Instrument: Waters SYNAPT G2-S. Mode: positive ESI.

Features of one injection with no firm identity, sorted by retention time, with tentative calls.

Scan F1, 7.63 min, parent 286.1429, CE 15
(201.0563,100) C12H9O3+ (C5H11N lost)
(115.0549,98) C9H7+
(171.0444,74) C11H7O2+
(209.1162,30) C12H17O3+ (C5H3N lost)
(187.0967,26)
(155.0840,21)
(143.0494,20) C10H7O+
(173.0555,20)
(191.0739,20)
(240.1001,20) C15H14NO2+ (C2H6O lost)
(103.0544,19) C8H7+
(171.1145,19)
(202.0576,19)
(169.1052,18)
(127.0557,18) C10H7+
(151.0993,16)
(205.1219,16) C13H17O2+ (C4H3NO lost)
(237.8222,16)
(184.8857,16)
(197.1273,16)
(138.9852,15)
(121.9129,15)
(131.0851,14) C10H11+
(157.0966,14)
(245.1282,14)
(159.1178,13) C12H15+
(105.0715,13)
(202.0916,13)
(239.1783,13)
(159.0445,12) C10H7O2+
(203.0695,11) C12H11O3+ (C5H9N lost)
(144.1042,11)
(170.1126,11)
(218.1982,10)
(128.0596,10)
(128.0650,10)
ID: [M+H]+ of C17H19NO3; best candidate, uncertain: Piperine, O=C(C=CC=Cc1ccc2c(c1)OCO2)N1CCCCC1. Confidence 0.57. The spectrum may be mixed.
Ranked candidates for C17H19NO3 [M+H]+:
  Piperine, O=C(C=CC=Cc1ccc2c(c1)OCO2)N1CCCCC1 (57%)
  5-(1,3-benzodioxol-5-yl)-N-cyclopentylpenta-2,4-dienamide, O=C(C=CC=Cc1ccc2c(c1)OCO2)NC1CCCC1 (3%)
  not listed (40%)

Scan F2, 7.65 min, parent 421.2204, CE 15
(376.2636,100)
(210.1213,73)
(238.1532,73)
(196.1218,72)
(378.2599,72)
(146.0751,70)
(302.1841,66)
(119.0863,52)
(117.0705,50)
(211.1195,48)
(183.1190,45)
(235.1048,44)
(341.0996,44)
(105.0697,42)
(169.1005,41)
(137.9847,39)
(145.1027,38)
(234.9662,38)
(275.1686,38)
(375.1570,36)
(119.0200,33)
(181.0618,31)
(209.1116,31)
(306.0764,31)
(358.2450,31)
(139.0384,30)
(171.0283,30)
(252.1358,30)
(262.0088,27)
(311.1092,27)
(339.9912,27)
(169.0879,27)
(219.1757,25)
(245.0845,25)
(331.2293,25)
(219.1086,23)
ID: Low-mass fragments fit 119.0863 C9H11+, 117.0705 C9H9+, 105.0697 C8H9+. The spectrum may be mixed.

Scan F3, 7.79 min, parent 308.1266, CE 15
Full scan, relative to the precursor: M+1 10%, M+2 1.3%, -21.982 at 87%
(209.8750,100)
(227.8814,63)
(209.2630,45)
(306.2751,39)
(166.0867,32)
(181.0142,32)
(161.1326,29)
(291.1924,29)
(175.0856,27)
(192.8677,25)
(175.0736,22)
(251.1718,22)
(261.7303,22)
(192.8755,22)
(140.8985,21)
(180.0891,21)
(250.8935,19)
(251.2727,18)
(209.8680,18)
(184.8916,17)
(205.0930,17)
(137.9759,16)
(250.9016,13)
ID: Best ion formula, uncertain: C17H19NNaO3+. This ion alone may not settle the call. Much of the strong signal is not assigned to this ion.

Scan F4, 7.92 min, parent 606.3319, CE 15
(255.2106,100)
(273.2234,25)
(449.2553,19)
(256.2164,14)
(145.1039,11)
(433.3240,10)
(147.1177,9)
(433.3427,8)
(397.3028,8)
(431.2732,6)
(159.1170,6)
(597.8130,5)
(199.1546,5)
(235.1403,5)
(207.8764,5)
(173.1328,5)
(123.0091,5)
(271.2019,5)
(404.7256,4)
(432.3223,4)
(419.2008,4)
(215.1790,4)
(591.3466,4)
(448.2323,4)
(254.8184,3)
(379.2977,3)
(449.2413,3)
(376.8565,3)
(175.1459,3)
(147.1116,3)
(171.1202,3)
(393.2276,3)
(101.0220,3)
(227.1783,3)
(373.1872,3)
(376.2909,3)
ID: Low-mass fragments fit 159.1170 C12H15+, 147.1177 C11H15+. The spectrum may be mixed.

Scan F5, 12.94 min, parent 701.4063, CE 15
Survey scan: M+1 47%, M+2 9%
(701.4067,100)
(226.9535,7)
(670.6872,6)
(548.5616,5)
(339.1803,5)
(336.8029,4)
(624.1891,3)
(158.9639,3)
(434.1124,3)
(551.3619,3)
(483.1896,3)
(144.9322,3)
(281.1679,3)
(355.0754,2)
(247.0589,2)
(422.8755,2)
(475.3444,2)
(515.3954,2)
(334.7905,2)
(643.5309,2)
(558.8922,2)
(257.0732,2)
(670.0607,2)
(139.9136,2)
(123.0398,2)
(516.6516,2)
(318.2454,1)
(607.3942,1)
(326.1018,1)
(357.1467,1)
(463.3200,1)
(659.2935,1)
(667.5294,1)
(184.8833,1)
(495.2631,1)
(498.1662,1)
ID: Best ion formula, uncertain: C42H63KO4P+. This ion alone may not settle the call.

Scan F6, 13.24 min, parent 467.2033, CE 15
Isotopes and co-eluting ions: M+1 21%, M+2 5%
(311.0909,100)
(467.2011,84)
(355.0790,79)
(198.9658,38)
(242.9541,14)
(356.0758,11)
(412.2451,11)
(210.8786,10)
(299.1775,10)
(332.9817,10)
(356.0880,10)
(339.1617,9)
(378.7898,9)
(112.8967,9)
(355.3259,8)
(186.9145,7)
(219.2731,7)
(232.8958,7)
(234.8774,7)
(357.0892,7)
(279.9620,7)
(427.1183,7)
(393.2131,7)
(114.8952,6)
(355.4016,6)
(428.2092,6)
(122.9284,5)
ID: Candidate ion formulas, none certain: C22H36KO8+ (score 0.10, explains 54%).
